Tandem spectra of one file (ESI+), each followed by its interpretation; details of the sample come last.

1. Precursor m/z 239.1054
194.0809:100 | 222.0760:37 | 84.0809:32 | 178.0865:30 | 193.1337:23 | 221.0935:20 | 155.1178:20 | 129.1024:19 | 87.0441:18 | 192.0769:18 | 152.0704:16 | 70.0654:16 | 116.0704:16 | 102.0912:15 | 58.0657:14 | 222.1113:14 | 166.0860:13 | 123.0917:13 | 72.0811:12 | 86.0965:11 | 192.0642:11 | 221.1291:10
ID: Reads as calcium adduct ion (CaC7H21NO5+). Retention time: 0.8 min.

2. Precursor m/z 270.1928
140.0705:100 <C7H10NO2+ (loss of C5H14N4)> | 224.1281:92 | 270.1924:60 <C12H24N5O2+ precursor> | 211.1441:52 <C11H19N2O2+ (loss of CH5N3)> | 85.0649:42 <C5H9O+ (loss of C7H15N5O)> | 183.1491:14 <C10H19N2O+ (loss of C2H5N3O)> | 225.1318:14 | 67.0546:11 <C5H7+> | 70.0654:10 <C4H8N+> | 148.1119:10 <C10H14N+ (loss of C2H10N4O2)> | 84.0809:8 <C5H10N+ (loss of C7H14N4O2)> | 141.0743:8 | 212.1478:8 | 125.0470:8 | 253.1666:7 <C12H21N4O2+ (loss of NH3)> | 57.0704:4 <C4H9+> | 98.0600:4 <C5H8NO+ (loss of C7H16N4O)> | 127.0388:4 | 128.1070:4 <C7H14NO+ (loss of C5H10N4O)> | 86.0964:4 <C5H12N+ (loss of C7H12N4O2)> | 253.1199:4 | 116.0706:3
ID: Tentatively cyclo(L-Leu-Arg), CC(C)CC1NC(=O)C(CCCNC(=N)N)NC1=O or a related isomer (C12H23N5O2, [M+H]+). Retention time: 0.7 min.
Possible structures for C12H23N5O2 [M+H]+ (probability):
  cyclo(L-Leu-Arg), CC(C)CC1NC(=O)C(CCCNC(=N)N)NC1=O: 0.41
  CCC(C)C1NC(=O)C(CCCNC(=N)N)NC1=O (in silico): 0.05
  something else: 0.54

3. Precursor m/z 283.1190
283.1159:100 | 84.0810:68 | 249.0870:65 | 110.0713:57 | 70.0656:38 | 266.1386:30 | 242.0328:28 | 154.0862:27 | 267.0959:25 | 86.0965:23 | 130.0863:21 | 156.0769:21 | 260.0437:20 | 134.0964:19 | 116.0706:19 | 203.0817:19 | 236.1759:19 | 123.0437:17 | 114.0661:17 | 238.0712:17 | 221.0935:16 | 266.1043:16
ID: By mass alone: 134.0964 C9H12N+, 116.0706 C5H10NO2+, 114.0661 C4H8N3O+, 86.0965 C5H12N+, 84.0810 C5H10N+, 70.0656 C4H8N+. Retention time: 0.8 min.

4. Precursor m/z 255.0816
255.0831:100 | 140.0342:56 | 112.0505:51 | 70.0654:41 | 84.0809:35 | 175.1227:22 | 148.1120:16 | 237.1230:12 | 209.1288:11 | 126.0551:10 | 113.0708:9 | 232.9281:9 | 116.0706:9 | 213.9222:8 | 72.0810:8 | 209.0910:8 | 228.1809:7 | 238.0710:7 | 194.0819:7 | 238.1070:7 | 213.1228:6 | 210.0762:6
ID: By mass alone: 148.1120 C10H14N+, 140.0342 C6H6NO3+, 126.0551 C6H8NO2+, 116.0706 C5H10NO2+, 113.0708 C5H9N2O+, 84.0809 C5H10N+, 72.0810 C4H10N+, 70.0654 C4H8N+. Retention time: 0.8 min.

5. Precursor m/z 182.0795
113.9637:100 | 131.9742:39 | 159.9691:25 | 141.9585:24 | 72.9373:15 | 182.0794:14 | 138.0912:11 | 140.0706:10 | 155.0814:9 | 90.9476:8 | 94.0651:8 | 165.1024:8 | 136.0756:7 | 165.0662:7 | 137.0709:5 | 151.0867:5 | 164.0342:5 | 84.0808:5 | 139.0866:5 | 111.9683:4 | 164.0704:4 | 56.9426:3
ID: By mass alone: 94.0651 C6H8N+, 84.0808 C5H10N+. Retention time: 0.7 min.

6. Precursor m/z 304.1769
304.1758:100 <C15H22N5O2+ precursor> | 245.1283:96 <C14H17N2O2+ (loss of CH5N3)> | 217.1337:27 <C13H17N2O+ (loss of C2H5N3O)> | 84.0809:23 <C5H10N+> | 86.0964:21 <C5H12N+> | 72.0811:16 <C4H10N+> | 246.1320:14 | 287.1504:14 <C15H19N4O2+ (loss of NH3)> | 70.0654:12 <C4H8N+> | 159.1127:11 <C7H15N2O2+ (loss of C8H7N3)> | 98.0600:11 <C5H8NO+> | 159.0766:9 | 130.0865:8 <C6H12NO2+ (loss of C9H10N4)> | 116.0705:7 <C5H10NO2+ (loss of C10H12N4)> | 259.1111:6 | 102.0914:6 <C5H12NO+> | 178.1466:6 | 218.1377:5 | 200.1073:5 <C13H14NO+ (loss of C2H8N4O)> | 187.0713:5 | 132.1016:5 <C6H14NO2+ (loss of C9H8N4)> | 244.1444:5 <C14H18N3O+ (loss of CH4N2O)>
ID: Likely N=C(N)NCCCC1NC(=O)C(Cc2ccccc2)NC1=O or a close isomer (C15H21N5O2, [M+H]+). Class: Carboxylic acids and derivatives. Retention time: 0.8 min.
Possible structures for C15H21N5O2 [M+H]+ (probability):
  N=C(N)NCCCC1NC(=O)C(Cc2ccccc2)NC1=O: 0.73
  something else: 0.27

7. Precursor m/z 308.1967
308.1958:100 <C16H26N3O3+ precursor> | 84.0809:52 <C5H10N+> | 130.0862:25 <C6H12NO2+ (loss of C10H14N2O)> | 137.1073:17 <C8H13N2+ (loss of C8H13NO3)> | 126.0915:10 <C7H12NO+ (loss of C9H14N2O2)> | 102.0913:9 <C5H12NO+> | 98.0964:9 <C6H12N+> | 70.0654:8 <C4H8N+> | 86.0965:7 <C5H12N+> | 60.0448:6 <C2H6NO+> | 72.0811:6 <C4H10N+> | 152.0704:6 <C8H10NO2+ (loss of C8H16N2O)> | 186.0590:5 | 85.0649:5 <C5H9O+> | 123.0793:5 | 172.0967:4 <C8H14NO3+ (loss of C8H12N2)> | 188.0717:4 | 122.0711:4 <C6H8N3+ (loss of C10H18O3)> | 84.0444:4 <C4H6NO+> | 264.2068:3 <C15H26N3O+ (loss of CO2)> | 142.0495:3 <C6H8NO3+ (loss of C10H18N2)> | 138.0538:3
ID: Best ion formula, uncertain: C16H26N3O3+. Retention time: 0.7 min.

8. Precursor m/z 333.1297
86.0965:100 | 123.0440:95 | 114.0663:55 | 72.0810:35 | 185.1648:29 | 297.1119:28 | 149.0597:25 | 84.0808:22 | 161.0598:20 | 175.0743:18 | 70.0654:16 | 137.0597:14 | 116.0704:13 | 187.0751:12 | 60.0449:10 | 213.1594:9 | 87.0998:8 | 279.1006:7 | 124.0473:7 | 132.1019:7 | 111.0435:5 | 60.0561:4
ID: By mass alone: 116.0704 C5H10NO2+, 86.0965 C5H12N+, 84.0808 C5H10N+, 72.0810 C4H10N+, 70.0654 C4H8N+, 60.0449 C2H6NO+. Retention time: 0.8 min.

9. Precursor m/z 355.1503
152.0706:100 <C8H10NO2+> | 170.0811:57 <C8H12NO3+ (loss of C8H11NO4)> | 150.0551:22 <C8H8NO2+> | 84.0809:18 <C5H10N+> | 122.0598:15 <C7H8NO+> | 70.0656:12 <C4H8N+> | 116.0706:12 <C5H10NO2+> | 302.1003:11 | 164.0707:8 <C9H10NO2+ (loss of C7H13NO5)> | 319.1278:8 <C16H19N2O5+ (loss of 2 H2O)> | 182.0814:8 <C9H12NO3+ (loss of C7H11NO4)> | 130.0861:7 <C6H12NO2+> | 337.1397:7 <C16H21N2O6+ (loss of H2O)> | 136.0755:7 <C8H10NO+> | 301.1174:6 <C16H17N2O4+ (loss of 3 H2O)> | 153.0737:6 | 310.1741:5 | 259.1086:5 <C14H15N2O3+ (loss of C2H8O4)> | 110.0713:5 | 320.1140:5 <C16H18NO6+ (loss of H2O + NH3)> | 138.0547:5 <C7H8NO2+> | 86.0962:4 <C5H12N+>
ID: C16H23N2O7+; most likely C16H22N2O7 as [M+H]+. No structure assigned. Retention time: 0.8 min.

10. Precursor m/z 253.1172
148.1120:100 <C10H14N+ (loss of C2H3NO4)> | 140.0341:57 <C6H6NO3+ (loss of C6H11NO)> | 84.0809:43 <C5H10N+ (loss of C7H7NO4)> | 253.1196:20 <C12H17N2O4+ precursor> | 149.1156:15 | 104.1069:15 | 116.0705:12 <C5H10NO2+ (loss of C7H7NO2)> | 70.0655:11 <C4H8N+ (loss of C8H9NO4)> | 120.0806:9 <C8H10N+ (loss of C4H7NO4)> | 87.0440:9 <C4H7O2+ (loss of C8H10N2O2)> | 192.1004:8 | 209.1291:8 <C11H17N2O2+ (loss of CO2)> | 82.0654:7 <C5H8N+ (loss of C7H9NO4)> | 96.0806:7 <C6H10N+ (loss of C6H7NO4)> | 72.0810:7 <C4H10N+ (loss of C8H7NO4)> | 208.0960:7 <C11H14NO3+ (loss of CH3NO)> | 166.0853:6 <C9H12NO2+ (loss of C3H5NO2)> | 195.1128:6 <C10H15N2O2+ (loss of C2H2O2)> | 86.0964:6 <C5H12N+ (loss of C7H5NO4)> | 162.0547:6 <C9H8NO2+ (loss of C3H9NO2)> | 207.1129:6 <C11H15N2O2+ (loss of CH2O2)> | 110.0601:6 <C6H8NO+ (loss of C6H9NO3)>
ID: Best ion formula, uncertain: C12H17N2O4+. A better scan would help confirm this. Retention time: 0.7 min.

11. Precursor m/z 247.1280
70.0654:100 <C4H8N+ (loss of C6H11NO5)> | 86.0965:92 <C5H12N+ (loss of C5H7NO5)> | 112.0869:49 | 201.1234:46 <C9H17N2O3+ (loss of CH2O2)> | 116.0705:45 <C5H10NO2+ (loss of C5H9NO3)> | 230.1032:40 <C10H16NO5+ (loss of NH3)> | 132.1018:38 <C6H14NO2+ (loss of C4H5NO3)> | 104.0528:27 | 121.0647:19 <C8H9O+ (loss of C2H10N2O4)> | 231.0683:19 | 72.0811:18 <C4H10N+ (loss of C6H9NO5)> | 107.0491:17 <C7H7O+ (loss of C3H12N2O4)> | 84.0809:16 <C5H10N+ (loss of C5H9NO5)> | 56.0500:13 <C3H6N+ (loss of C7H13NO5)> | 70.0290:13 <C3H4NO+ (loss of C7H15NO4)> | 166.0864:12 <C9H12NO2+ (loss of CH7NO3)> | 88.0393:12 <C3H6NO2+ (loss of C7H13NO3)> | 175.1439:12 <C8H19N2O2+ (loss of C2O3)> | 118.0865:12 <C5H12NO2+ (loss of C5H7NO3)> | 124.0871:11 | 171.0646:10 <C8H11O4+ (loss of C2H8N2O)> | 217.0954:9
ID: C10H19N2O5+; most likely C10H18N2O5 as [M+H]+. No structure assigned. Class: Carboxylic acids and derivatives. Retention time: 0.8 min.
Possible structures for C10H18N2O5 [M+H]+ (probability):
  Asp-Ile, CCC(C)C(NC(=O)C(N)CC(=O)O)C(=O)O: 0.30
  aspartylleucine, CC(C)CC(NC(=O)C(N)CC(=O)O)C(=O)O: 0.18
  something else: 0.52

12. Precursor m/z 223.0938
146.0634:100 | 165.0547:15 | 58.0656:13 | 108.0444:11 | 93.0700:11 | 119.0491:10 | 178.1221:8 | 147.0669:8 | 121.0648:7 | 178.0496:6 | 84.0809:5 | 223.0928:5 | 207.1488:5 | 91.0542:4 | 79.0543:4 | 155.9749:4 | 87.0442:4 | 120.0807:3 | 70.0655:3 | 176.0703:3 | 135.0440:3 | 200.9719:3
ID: Best ion formula, uncertain: C10H16NaO4+. Another ion of the same compound would help confirm this. Much of the strong signal is not assigned to this ion. Retention time: 0.8 min.

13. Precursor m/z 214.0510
70.0654:100 <C4H8N+ (loss of C3H5NaO3S)> | 155.0703:58 | 214.0512:54 <C7H13NNaO3S+ precursor> | 151.0753:36 | 86.0965:33 <C5H12N+ (loss of C2HNaO3S)> | 84.0809:30 <C5H10N+ (loss of C2H3NaO3S)> | 196.0963:20 | 137.0597:19 | 197.0801:19 | 87.0441:18 <C4H7O2+ (loss of C3H6NNaOS)> | 72.0811:17 <C4H10N+ (loss of C3H3NaO3S)> | 168.0652:16 | 179.0695:14 | 109.0649:13 <C7H9O+ (loss of H4NNaO2S)> | 196.0605:12 | 168.1005:10 | 116.0707:10 <C5H10NO2+ (loss of C2H3NaOS)> | 176.9383:8 | 69.0702:8 <C5H9+ (loss of C2H4NNaO3S)> | 86.0602:8 <C4H8NO+ (loss of C3H5NaO2S)> | 133.0645:8 | 121.0647:8
ID: [M+Na]+ of C7H13NO3S; best candidate, uncertain: 3-(2-acetamidoethylsulfanyl)propanoic acid, CC(=O)NCCSCCC(=O)O. Another ion of the same compound would help confirm this. Retention time: 0.7 min.

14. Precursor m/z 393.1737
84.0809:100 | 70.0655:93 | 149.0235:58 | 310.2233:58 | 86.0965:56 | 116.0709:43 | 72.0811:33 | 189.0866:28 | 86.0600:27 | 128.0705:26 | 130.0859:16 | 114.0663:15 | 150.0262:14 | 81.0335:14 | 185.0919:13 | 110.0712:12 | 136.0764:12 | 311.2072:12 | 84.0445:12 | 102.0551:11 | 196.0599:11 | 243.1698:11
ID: By mass alone: 136.0764 C8H10NO+, 116.0709 C5H10NO2+, 110.0712 C5H8N3+, 102.0551 C4H8NO2+, 86.0965 C5H12N+, 86.0600 C4H8NO+, 84.0809 C5H10N+, 84.0445 C4H6NO+, 72.0811 C4H10N+, 70.0655 C4H8N+. Retention time: 0.7 min.

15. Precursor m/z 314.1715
110.0713:100 <C5H8N3+> | 130.0653:90 <C9H8N+ (loss of C5H16N2O5)> | 84.0809:78 <C5H10N+> | 314.1692:75 <C14H24N3O5+ precursor> | 298.1541:64 | 171.0767:61 <C7H11N2O3+ (loss of C7H13NO2)> | 156.0768:58 <C6H10N3O2+ (loss of C8H14O3)> | 86.0966:56 <C5H12N+> | 123.0441:55 <C7H7O2+ (loss of C7H17N3O3)> | 70.0654:49 <C4H8N+> | 269.1481:42 <C13H21N2O4+ (loss of CH3NO)> | 268.1653:41 <C13H22N3O3+ (loss of CH2O2)> | 114.0664:38 <C4H8N3O+> | 72.0810:35 <C4H10N+> | 251.1385:33 <C13H19N2O3+ (loss of CH5NO2)> | 116.0708:32 <C5H10NO2+ (loss of C9H14N2O3)> | 206.1169:30 <C12H16NO2+ (loss of C2H8N2O3)> | 268.0974:30 | 169.0968:27 <C8H13N2O2+ (loss of C6H11NO3)> | 84.0446:22 <C4H6NO+> | 130.0863:22 <C6H12NO2+ (loss of C8H12N2O3)> | 153.0657:22 <C7H9N2O2+ (loss of C7H15NO3)>
ID: C14H24N3O5+; most likely C14H23N3O5 as [M+H]+. No structure assigned. A better scan would help confirm this. Retention time: 0.8 min.

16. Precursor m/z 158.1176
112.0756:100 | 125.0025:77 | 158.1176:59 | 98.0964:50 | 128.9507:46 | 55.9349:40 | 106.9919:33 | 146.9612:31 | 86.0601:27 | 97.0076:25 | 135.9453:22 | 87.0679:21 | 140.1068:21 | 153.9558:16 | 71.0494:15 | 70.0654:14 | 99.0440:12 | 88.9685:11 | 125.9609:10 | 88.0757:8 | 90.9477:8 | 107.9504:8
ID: C8H16NO2+; most likely C8H15NO2 as [M+H]+. No structure assigned. Retention time: 0.8 min.

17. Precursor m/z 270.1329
270.1331:100 <C13H20NO5+ precursor> | 140.0706:28 <C7H10NO2+ (loss of C6H10O3)> | 224.1281:26 <C12H18NO3+ (loss of CH2O2)> | 211.1441:14 | 85.0649:12 <C5H9O+ (loss of C8H11NO4)> | 225.1319:4 | 183.1492:4 | 148.1121:3 <C10H14N+ (loss of C3H6O5)> | 70.0655:3 <C4H8N+> | 67.0546:3 <C5H7+> | 84.0809:3 <C5H10N+ (loss of C8H10O5)> | 125.0470:2 | 253.1667:2 | 141.0742:2 | 212.1478:2 | 127.0389:1 <C6H7O3+ (loss of C7H13NO2)> | 57.0704:1 <C4H9+> | 86.0966:1 <C5H12N+ (loss of C8H8O5)> | 128.1068:1 | 98.0602:1 | 72.0812:1 | 253.1197:1
ID: Best ion formula, uncertain: C13H20NO5+. Another ion of the same compound would help confirm this. Retention time: 0.7 min.

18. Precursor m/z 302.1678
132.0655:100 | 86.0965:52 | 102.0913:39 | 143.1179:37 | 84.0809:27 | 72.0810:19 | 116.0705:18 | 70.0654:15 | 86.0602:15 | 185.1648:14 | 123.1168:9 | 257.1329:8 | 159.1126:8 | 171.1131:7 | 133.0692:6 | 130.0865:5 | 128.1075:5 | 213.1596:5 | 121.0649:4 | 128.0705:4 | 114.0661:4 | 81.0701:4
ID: By mass alone: 132.0655 C5H10NO3+, 130.0865 C6H12NO2+, 128.1075 C7H14NO+, 123.1168 C9H15+, 116.0705 C5H10NO2+, 86.0965 C5H12N+, 86.0602 C4H8NO+, 84.0809 C5H10N+, 72.0810 C4H10N+, 70.0654 C4H8N+. Retention time: 0.7 min.

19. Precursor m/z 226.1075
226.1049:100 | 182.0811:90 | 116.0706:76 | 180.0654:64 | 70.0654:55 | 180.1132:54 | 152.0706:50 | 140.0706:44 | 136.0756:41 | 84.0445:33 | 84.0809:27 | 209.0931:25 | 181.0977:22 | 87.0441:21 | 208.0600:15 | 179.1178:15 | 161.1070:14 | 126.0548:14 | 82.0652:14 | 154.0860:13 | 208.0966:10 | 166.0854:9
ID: Ranked ion formulas (unconfirmed): C11H16NO4+, score 0.85. The first would be C11H15NO4 as [M+H]+. If C11H16NO4+: main product ions: 208.0966 C11H14NO3+, 182.0811 C9H12NO3+, 180.0654 C9H10NO3+, 166.0854 C9H12NO2+, 154.0860 C8H12NO2+, 152.0706 C8H10NO2+, 140.0706 C7H10NO2+, 136.0756 C8H10NO+, 126.0548 C6H8NO2+, 116.0706 C5H10NO2+, 87.0441 C4H7O2+, 84.0809 C5H10N+, 84.0445 C4H6NO+, 82.0652 C5H8N+, 70.0654 C4H8N+. Mass differences fit H2O to 208.0966, C2H6O to 180.0654. Retention time: 0.7 min.

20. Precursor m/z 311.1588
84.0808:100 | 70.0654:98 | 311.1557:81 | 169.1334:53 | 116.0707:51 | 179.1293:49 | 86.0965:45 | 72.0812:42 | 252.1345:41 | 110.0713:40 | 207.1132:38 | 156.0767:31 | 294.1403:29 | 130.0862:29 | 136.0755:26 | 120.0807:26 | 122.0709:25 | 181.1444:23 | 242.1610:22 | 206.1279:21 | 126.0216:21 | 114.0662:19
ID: By mass alone: 122.0709 C6H8N3+, 120.0807 C8H10N+, 116.0707 C5H10NO2+, 86.0965 C5H12N+, 84.0808 C5H10N+, 72.0812 C4H10N+, 70.0654 C4H8N+. Retention time: 0.8 min.

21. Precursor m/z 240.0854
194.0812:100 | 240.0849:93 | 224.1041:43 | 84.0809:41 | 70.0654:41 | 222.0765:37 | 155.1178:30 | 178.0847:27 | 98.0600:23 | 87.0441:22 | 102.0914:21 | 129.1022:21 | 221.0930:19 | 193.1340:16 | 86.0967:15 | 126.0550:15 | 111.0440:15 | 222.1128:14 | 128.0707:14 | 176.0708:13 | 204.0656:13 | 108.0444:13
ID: Mass differences fit 2 H2O to 204.0656, CH2O2 to 194.0812, C5H7NO3 to 111.0440, C5H8O4 to 108.0444. By mass alone: 128.0707 C6H10NO2+, 87.0441 C4H7O2+, 86.0967 C5H12N+, 84.0809 C5H10N+, 70.0654 C4H8N+. Retention time: 0.8 min.

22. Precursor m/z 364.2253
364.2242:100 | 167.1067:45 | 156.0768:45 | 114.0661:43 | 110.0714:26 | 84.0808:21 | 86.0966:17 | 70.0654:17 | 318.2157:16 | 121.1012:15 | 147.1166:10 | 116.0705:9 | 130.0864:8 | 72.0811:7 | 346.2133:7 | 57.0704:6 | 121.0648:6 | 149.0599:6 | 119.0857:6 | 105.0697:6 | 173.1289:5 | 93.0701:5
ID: By mass alone: 147.1166 C11H15+, 130.0864 C6H12NO2+, 119.0857 C9H11+, 116.0705 C5H10NO2+, 114.0661 C4H8N3O+, 105.0697 C8H9+, 93.0701 C7H9+, 86.0966 C5H12N+, 84.0808 C5H10N+, 72.0811 C4H10N+, 70.0654 C4H8N+, 57.0704 C4H9+. Retention time: 0.7 min.

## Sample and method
Organism or sample type: Mus musculus
MS platform: Q Exactive
Study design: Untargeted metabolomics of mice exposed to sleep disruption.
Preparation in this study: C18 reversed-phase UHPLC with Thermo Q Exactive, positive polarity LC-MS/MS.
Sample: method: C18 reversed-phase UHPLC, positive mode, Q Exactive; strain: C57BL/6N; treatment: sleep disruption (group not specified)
Title: ONR MouseStudy
Keywords: Sleep disruption
MassIVE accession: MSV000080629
